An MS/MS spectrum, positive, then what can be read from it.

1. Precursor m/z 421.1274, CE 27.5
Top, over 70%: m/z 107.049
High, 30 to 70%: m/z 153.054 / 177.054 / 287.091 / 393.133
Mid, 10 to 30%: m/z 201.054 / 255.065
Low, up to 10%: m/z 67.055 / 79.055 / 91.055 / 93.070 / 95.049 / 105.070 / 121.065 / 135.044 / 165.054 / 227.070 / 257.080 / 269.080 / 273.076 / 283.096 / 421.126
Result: Best ion formula, uncertain: C24H21O7+.
Fragment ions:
  79.055: C6H7+
  91.055: C7H7+
  93.070: C7H9+
  95.049: C6H7O+
  107.049: C7H7O+
  121.065: C8H9O+
  135.044: C8H7O2+
  153.054: C8H9O3+
  165.054: C9H9O3+
  177.054: C10H9O3+
  201.054: C12H9O3+
  227.070: C14H11O3+ (loss of C10H10O4)
  255.065: C15H11O4+ (loss of C9H10O3)
  257.080: C15H13O4+ (loss of C9H8O3)
  269.080: C16H13O4+ (loss of C8H8O3)
  273.076: C15H13O5+ (loss of C9H8O2)
  283.096: C17H15O4+ (loss of C7H6O3)
  287.091: C16H15O5+ (loss of C8H6O2)
  393.133: C23H21O6+ (loss of CO)
  421.126: C24H21O7+ precursor

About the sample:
Organism listed for the study: Cercis glabra
Mass spectrometer: Q Exactive
Data set: Reference metabolome of Cercis glabra, several tissues, redundant spectra removed
